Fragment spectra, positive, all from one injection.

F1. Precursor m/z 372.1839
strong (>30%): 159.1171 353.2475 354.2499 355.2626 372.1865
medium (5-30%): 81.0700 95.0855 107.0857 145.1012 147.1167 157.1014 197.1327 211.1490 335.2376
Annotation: Low-mass fragments fit 159.1171 C12H15+, 157.1014 C12H13+, 147.1167 C11H15+, 145.1012 C11H13+, 107.0857 C8H11+, 95.0855 C7H11+, 81.0700 C6H9+. Formula: undetermined. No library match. RT = 4.1 min

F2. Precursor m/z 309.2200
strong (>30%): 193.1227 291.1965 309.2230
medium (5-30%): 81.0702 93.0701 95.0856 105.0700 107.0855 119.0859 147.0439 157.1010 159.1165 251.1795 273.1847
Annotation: Composition C22H29O+; not identified further. A better scan would help confirm this. (p = 0.93). RT = 4.0 min.
Assigned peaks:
309.2230 C22H29O+ precursor
251.1795 C19H23+ (loss of C3H6O)
159.1165 C12H15+
157.1010 C12H13+
119.0859 C9H11+
107.0855 C8H11+
105.0700 C8H9+
95.0856 C7H11+
93.0701 C7H9+
81.0702 C6H9+

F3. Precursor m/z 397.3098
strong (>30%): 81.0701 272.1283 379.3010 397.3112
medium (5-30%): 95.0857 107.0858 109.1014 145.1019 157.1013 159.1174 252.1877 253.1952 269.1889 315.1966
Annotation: Composition C27H41O2+; not identified further. (p = 1.00). RT = 3.9 min.
Assigned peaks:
397.3112 C27H41O2+ precursor
379.3010 C27H39O+ (loss of H2O)
253.1952 C19H25+
252.1877 C19H24+•
159.1174 C12H15+
157.1013 C12H13+
145.1019 C11H13+
109.1014 C8H13+
107.0858 C8H11+
95.0857 C7H11+
81.0701 C6H9+

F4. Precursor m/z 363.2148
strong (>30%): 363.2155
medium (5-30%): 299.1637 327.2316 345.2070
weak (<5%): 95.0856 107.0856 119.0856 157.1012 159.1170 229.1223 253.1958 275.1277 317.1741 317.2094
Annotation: Best ion formula, uncertain: C21H31O5+. A better scan would help confirm this. (p = 0.55). RT = 4.0 min.
Possible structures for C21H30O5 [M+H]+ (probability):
0.11 Poststerone, CC(=O)C1CCC2(O)C3=CC(=O)C4CC(O)C(O)CC4(C)C3CCC12C
0.04 5beta-Dihydroaldosterone, CC12CCC(=O)CC1CCC1C2C(O)CC2(C=O)C(C(=O)CO)CCC12
0.85 none of these
Assigned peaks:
363.2155 C21H31O5+ precursor
345.2070 C21H29O4+ (loss of H2O)
317.1741 C19H25O4+ (loss of C2H6O)
299.1637 C19H23O3+ (loss of C2H8O2)
275.1277 C16H19O4+ (loss of C5H12O)
253.1958 C19H25+
229.1223 C15H17O2+
159.1170 C12H15+
157.1012 C12H13+
119.0856 C9H11+
107.0856 C8H11+
95.0856 C7H11+

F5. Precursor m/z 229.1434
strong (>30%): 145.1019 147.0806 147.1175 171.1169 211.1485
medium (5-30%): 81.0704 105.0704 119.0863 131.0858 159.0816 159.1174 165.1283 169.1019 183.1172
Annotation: Composition C12H21O4+; not identified further. (p = 1.00). RT = 4.1 min.
Assigned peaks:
165.1283 C11H17O+ (loss of CH2O2 + H2O)
147.1175 C11H15+ (loss of CH6O4)
147.0806 C10H11O+ (loss of C2H10O3)
145.1019 C11H13+ (loss of CH8O4)
131.0858 C10H11+ (loss of C2H10O4)
119.0863 C9H11+
105.0704 C8H9+
81.0704 C6H9+

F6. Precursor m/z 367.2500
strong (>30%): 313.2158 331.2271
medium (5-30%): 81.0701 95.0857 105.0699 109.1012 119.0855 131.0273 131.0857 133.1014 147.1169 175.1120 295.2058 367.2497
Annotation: Low-mass fragments fit 147.1169 C11H15+, 133.1014 C10H13+, 131.0857 C10H11+, 119.0855 C9H11+, 109.1012 C8H13+, 105.0699 C8H9+, 95.0857 C7H11+, 81.0701 C6H9+. Formula: undetermined. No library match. RT = 4.1 min

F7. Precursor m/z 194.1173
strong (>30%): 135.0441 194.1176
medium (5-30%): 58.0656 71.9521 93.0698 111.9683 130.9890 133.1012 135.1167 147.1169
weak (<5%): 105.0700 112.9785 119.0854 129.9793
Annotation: Ion C11H16NO2+, likely [M]+ of C11H16NO2; structure open. (p = 0.76). RT = 3.9 min.
Possible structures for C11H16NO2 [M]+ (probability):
0.48 (4-carboxyphenyl)methyl-trimethylazanium, C[N+](C)(C)Cc1ccc(C(=O)O)cc1
0.03 (3-carboxyphenyl)methyl-trimethylazanium, C[N+](C)(C)Cc1cccc(C(=O)O)c1
0.49 none of these
Assigned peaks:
194.1176 C11H16NO2+ precursor
135.1167 C10H15+ (loss of CHNO2)
135.0441 C8H7O2+ (loss of C3H9N)
133.1012 C10H13+ (loss of CH3NO2)
119.0854 C9H11+ (loss of C2H5NO2)
105.0700 C8H9+ (loss of C3H7NO2)
93.0698 C7H9+
58.0656 C3H8N+

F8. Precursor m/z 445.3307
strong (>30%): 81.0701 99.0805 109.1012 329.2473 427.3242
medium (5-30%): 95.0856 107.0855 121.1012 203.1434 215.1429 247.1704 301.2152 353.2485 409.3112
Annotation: Ion C28H45O4+, likely [M+H]+ of C28H44O4; structure open. Likely class: Steroids and steroid derivatives. (p = 0.81). RT = 3.9 min.
Assigned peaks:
409.3112 C28H41O2+ (loss of 2 H2O)
329.2473 C22H33O2+
301.2152 C20H29O2+
247.1704 C16H23O2+
215.1429 C15H19O+
203.1434 C14H19O+
121.1012 C9H13+
109.1012 C8H13+
107.0855 C8H11+
99.0805 C6H11O+
95.0856 C7H11+
81.0701 C6H9+

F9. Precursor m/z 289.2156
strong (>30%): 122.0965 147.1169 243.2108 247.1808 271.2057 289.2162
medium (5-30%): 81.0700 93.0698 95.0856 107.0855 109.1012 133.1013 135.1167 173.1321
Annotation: Composition C19H29O2+; not identified further. A better scan would help confirm this. (p = 0.95). RT = 4.1 min.
Assigned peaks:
289.2162 C19H29O2+ precursor
271.2057 C19H27O+ (loss of H2O)
243.2108 C18H27+ (loss of CH2O2)
173.1321 C13H17+
147.1169 C11H15+
135.1167 C10H15+
133.1013 C10H13+
109.1012 C8H13+
107.0855 C8H11+
95.0856 C7H11+
93.0698 C7H9+
81.0700 C6H9+

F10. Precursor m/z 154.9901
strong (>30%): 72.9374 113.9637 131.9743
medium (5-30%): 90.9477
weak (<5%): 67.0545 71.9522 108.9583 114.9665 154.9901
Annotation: Likely inorganic or metal-containing ion. (p = 0.80). RT = 4.0 min

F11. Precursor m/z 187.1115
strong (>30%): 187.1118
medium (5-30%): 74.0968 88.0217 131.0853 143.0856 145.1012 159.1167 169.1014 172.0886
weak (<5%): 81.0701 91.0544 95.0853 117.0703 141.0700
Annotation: Best ion formula, uncertain: C13H15O+. (p = 0.78). RT = 4.0 min.
Assigned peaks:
187.1118 C13H15O+ precursor
172.0886 C12H12O+•
169.1014 C13H13+ (loss of H2O)
159.1167 C12H15+ (loss of CO)
145.1012 C11H13+ (loss of C2H2O)
143.0856 C11H11+ (loss of C2H4O)
141.0700 C11H9+ (loss of C2H6O)
131.0853 C10H11+ (loss of C3H4O)
117.0703 C9H9+ (loss of C4H6O)
95.0853 C7H11+ (loss of C6H4O)
91.0544 C7H7+ (loss of C6H8O)
81.0701 C6H9+

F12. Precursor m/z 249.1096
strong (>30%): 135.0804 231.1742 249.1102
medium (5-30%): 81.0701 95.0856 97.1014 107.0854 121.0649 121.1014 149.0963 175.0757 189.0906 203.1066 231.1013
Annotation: Composition C12H18NaO4+; not identified further. This ion alone may not settle the call. (p = 0.98). RT = 3.9 min.
Assigned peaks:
249.1102 C12H18NaO4+ precursor
189.0906 C12H13O2+ (loss of H5NaO2)
175.0757 C11H11O2+ (loss of CH7NaO2)
149.0963 C10H13O+
135.0804 C9H11O+
121.1014 C9H13+
121.0649 C8H9O+
107.0854 C8H11+
97.1014 C7H13+
95.0856 C7H11+
81.0701 C6H9+

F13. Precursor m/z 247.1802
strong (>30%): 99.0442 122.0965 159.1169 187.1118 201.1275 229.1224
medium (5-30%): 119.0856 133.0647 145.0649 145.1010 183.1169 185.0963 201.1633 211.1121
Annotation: Composition C15H23N2O+; not identified further. A better scan would help confirm this. (p = 0.96). RT = 4.1 min.
Assigned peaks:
201.1275 C14H17O+ (loss of CH6N2)
187.1118 C13H15O+ (loss of C2H8N2)
183.1169 C14H15+ (loss of CH8N2O)
159.1169 C12H15+ (loss of C3H8N2O)
145.1010 C11H13+
145.0649 C10H9O+
133.0647 C9H9O+
122.0965 C8H12N+
119.0856 C9H11+

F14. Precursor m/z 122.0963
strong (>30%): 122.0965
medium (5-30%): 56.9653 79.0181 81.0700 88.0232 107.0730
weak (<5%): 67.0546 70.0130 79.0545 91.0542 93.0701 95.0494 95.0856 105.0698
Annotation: Ion C8H12N+, likely [M+H]+ of C8H11N; structure open. RT = 4.1 min

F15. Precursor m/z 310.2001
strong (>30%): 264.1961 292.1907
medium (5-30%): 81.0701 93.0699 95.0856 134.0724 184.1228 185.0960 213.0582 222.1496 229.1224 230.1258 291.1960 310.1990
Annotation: Neutral losses: H2O to 292.1907, CH2O2 to 264.1961. Tentative formulas, best first: C17H28NO4+ (score 0.89, explains 60%). The first would be C17H27NO4 as [M+H]+. Assuming C17H28NO4+: main product ions: 292.1907 C17H26NO3+, 264.1961 C16H26NO2+, 229.1224 C15H17O2+, 222.1496 C13H20NO2+, 95.0856 C7H11+, 93.0699 C7H9+, 81.0701 C6H9+. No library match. RT = 4.1 min

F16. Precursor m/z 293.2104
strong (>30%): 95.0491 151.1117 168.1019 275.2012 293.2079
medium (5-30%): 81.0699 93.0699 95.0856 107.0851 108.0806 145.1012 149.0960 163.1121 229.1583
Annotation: Neutral losses: H2O to 275.2012. Low-mass fragments fit 163.1121 C11H15O+, 151.1117 C10H15O+, 149.0960 C10H13O+, 145.1012 C11H13+, 107.0851 C8H11+, 95.0856 C7H11+, 95.0491 C6H7O+, 93.0699 C7H9+, 81.0699 C6H9+. Formula: undetermined. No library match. RT = 4.0 min

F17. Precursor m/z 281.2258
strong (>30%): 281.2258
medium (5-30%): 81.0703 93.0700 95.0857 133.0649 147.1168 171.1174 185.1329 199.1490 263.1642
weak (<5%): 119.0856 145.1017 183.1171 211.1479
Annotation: Composition C21H29+; not identified further. A better scan would help confirm this. (p = 0.92). RT = 4.1 min.
Assigned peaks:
281.2258 C21H29+ precursor
211.1479 C16H19+ (loss of C5H10)
199.1490 C15H19+ (loss of C6H10)
185.1329 C14H17+ (loss of C7H12)
183.1171 C14H15+ (loss of C7H14)
171.1174 C13H15+
147.1168 C11H15+
145.1017 C11H13+
119.0856 C9H11+
95.0857 C7H11+
93.0700 C7H9+
81.0703 C6H9+

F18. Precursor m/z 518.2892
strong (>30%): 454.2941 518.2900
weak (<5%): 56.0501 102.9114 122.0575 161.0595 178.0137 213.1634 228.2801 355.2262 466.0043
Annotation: Best ion formula, uncertain: C27H45NNaO5S+. A better scan would help confirm this. (p = 0.67). RT = 4.0 min.
Assigned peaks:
518.2900 C27H45NNaO5S+ precursor
454.2941 C26H41NNaO4+ (loss of CH4OS)
213.1634 C16H21+
161.0595 C10H9O2+
122.0575 C5H9NNaO+
56.0501 C3H6N+

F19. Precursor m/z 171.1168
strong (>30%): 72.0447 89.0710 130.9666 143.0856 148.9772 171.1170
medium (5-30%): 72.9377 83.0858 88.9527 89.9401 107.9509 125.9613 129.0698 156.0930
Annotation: Best ion formula, uncertain: C13H15+. Possibly formed in the source. Some main peaks are unassigned, so the spectrum may be mixed. RT = 4.1 min

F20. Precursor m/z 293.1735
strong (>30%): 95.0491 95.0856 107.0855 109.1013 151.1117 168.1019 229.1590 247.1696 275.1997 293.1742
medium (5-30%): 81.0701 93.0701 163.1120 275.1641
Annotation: Best ion formula, uncertain: C17H25O4+. (p = 0.80). RT = 4.0 min.
Assigned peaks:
293.1742 C17H25O4+ precursor
275.1641 C17H23O3+ (loss of H2O)
247.1696 C16H23O2+ (loss of CH2O2)
229.1590 C16H21O+ (loss of CH2O2 + H2O)
163.1120 C11H15O+
151.1117 C10H15O+
109.1013 C8H13+
107.0855 C8H11+
95.0856 C7H11+
95.0491 C6H7O+
93.0701 C7H9+
81.0701 C6H9+

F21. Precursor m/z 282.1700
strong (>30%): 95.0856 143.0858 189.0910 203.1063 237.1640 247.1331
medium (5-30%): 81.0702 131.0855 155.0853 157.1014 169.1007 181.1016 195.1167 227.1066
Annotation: Ion C15H24NO4+, likely [M+NH4]+ of C15H20O4; structure open. (p = 0.97). RT = 4.0 min.
Assigned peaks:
247.1331 C15H19O3+ (loss of H2O + NH3)
203.1063 C13H15O2+ (loss of C2H9NO2)
189.0910 C12H13O2+ (loss of C3H11NO2)
181.1016 C14H13+
169.1007 C13H13+
157.1014 C12H13+
155.0853 C12H11+
143.0858 C11H11+
131.0855 C10H11+
95.0856 C7H11+
81.0702 C6H9+

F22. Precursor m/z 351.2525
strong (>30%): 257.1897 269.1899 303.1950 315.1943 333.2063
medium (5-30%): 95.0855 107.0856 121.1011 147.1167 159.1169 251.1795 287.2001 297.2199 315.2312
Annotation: Best ion formula, uncertain: C21H35O4+. (p = 0.57). RT = 4.0 min.
Possible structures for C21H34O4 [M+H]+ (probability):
0.13 3alpha,20alpha,21-Trihydroxy-5beta-pregnane-11-one, CC12CC(=O)C3C(CCC4CC(O)CCC43C)C1CCC2C(O)CO
0.06 Pregnanetriolone, CC(O)C1(O)CCC2C3CCC4CC(O)CCC4(C)C3C(=O)CC21C
0.81 none of these
Assigned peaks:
315.2312 C21H31O2+ (loss of 2 H2O)
303.1950 C19H27O3+ (loss of C2H8O)
287.2001 C19H27O2+ (loss of C2H8O2)
269.1899 C19H25O+ (loss of C2H10O3)
257.1897 C18H25O+ (loss of C3H10O3)
251.1795 C19H23+
159.1169 C12H15+
147.1167 C11H15+
121.1011 C9H13+
107.0856 C8H11+
95.0855 C7H11+

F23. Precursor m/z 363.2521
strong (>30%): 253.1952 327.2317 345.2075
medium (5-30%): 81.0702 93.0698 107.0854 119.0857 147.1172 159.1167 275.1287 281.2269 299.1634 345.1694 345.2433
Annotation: Composition C22H35O4+; not identified further. Likely class: Steroids and steroid derivatives. A better scan would help confirm this. (p = 0.96). RT = 4.0 min.
Assigned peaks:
345.2433 C22H33O3+ (loss of H2O)
327.2317 C22H31O2+ (loss of 2 H2O)
281.2269 C21H29+ (loss of CH6O4)
253.1952 C19H25+
159.1167 C12H15+
147.1172 C11H15+
119.0857 C9H11+
107.0854 C8H11+
93.0698 C7H9+
81.0702 C6H9+

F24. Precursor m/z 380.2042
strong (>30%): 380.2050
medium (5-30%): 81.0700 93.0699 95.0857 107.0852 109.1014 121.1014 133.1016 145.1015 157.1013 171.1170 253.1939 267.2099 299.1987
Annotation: Low-mass fragments fit 171.1170 C13H15+, 157.1013 C12H13+, 145.1015 C11H13+, 133.1016 C10H13+, 121.1014 C9H13+, 109.1014 C8H13+, 107.0852 C8H11+, 95.0857 C7H11+, 93.0699 C7H9+, 81.0700 C6H9+. Formula: undetermined. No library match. RT = 4.0 min

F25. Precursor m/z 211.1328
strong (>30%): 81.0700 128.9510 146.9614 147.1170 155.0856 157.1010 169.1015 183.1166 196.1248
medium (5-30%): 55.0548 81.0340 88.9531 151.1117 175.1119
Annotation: Composition C12H19O3+; not identified further. (p = 1.00). RT = 4.1 min.
Assigned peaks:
175.1119 C12H15O+ (loss of 2 H2O)
157.1010 C12H13+ (loss of 3 H2O)
151.1117 C10H15O+ (loss of C2H4O2)
147.1170 C11H15+ (loss of CH2O2 + H2O)
81.0700 C6H9+
81.0340 C5H5O+
55.0548 C4H7+

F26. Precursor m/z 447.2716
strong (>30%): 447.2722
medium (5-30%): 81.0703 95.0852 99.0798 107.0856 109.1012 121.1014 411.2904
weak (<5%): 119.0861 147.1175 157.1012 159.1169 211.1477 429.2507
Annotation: Best ion formula, uncertain: C24H40NaO6+. (p = 0.51). RT = 3.9 min.
Assigned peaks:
447.2722 C24H40NaO6+ precursor
211.1477 C16H19+
159.1169 C12H15+
157.1012 C12H13+
147.1175 C11H15+
121.1014 C9H13+
119.0861 C9H11+
109.1012 C8H13+
107.0856 C8H11+
99.0798 C6H11O+
95.0852 C7H11+
81.0703 C6H9+

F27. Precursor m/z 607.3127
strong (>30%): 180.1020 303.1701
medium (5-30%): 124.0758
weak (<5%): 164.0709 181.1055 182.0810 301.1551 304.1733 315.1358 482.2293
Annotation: Best ion formula, uncertain: C33H43N4O7+. (p = 0.89). RT = 4.1 min.
Assigned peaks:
303.1701 C17H23N2O3+
180.1020 C10H14NO2+
124.0758 C7H10NO+

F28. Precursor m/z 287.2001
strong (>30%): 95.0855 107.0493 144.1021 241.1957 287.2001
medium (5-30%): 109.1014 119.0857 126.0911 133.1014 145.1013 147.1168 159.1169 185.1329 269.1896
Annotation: Composition C19H27O2+; not identified further. (p = 0.99). RT = 4.1 min.
Assigned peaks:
287.2001 C19H27O2+ precursor
269.1896 C19H25O+ (loss of H2O)
241.1957 C18H25+ (loss of CH2O2)
185.1329 C14H17+
159.1169 C12H15+
147.1168 C11H15+
145.1013 C11H13+
133.1014 C10H13+
119.0857 C9H11+
109.1014 C8H13+
107.0493 C7H7O+
95.0855 C7H11+

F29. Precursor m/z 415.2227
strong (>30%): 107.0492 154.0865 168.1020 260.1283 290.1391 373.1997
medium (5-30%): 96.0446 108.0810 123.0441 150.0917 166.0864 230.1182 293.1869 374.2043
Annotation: Ion C23H31N2O5+, likely [M+H]+ of C23H30N2O5; structure open. (p = 0.77). RT = 4.1 min.
Assigned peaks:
373.1997 C22H29O5+ (loss of CH2N2)
293.1869 C16H25N2O3+
290.1391 C16H20NO4+
260.1283 C15H18NO3+
230.1182 C14H16NO2+
168.1020 C9H14NO2+
166.0864 C9H12NO2+
154.0865 C8H12NO2+
150.0917 C9H12NO+
123.0441 C7H7O2+
108.0810 C7H10N+
107.0492 C7H7O+
96.0446 C5H6NO+

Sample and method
Sample origin: Rattus norvegicus
Acquired on: Q Exactive
Preparation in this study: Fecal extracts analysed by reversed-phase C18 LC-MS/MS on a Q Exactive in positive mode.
Setting: chronic disruption of rhythms
Treatment: control diet
Material: feces
Title: ONR Primary - Rat - fecal
MassIVE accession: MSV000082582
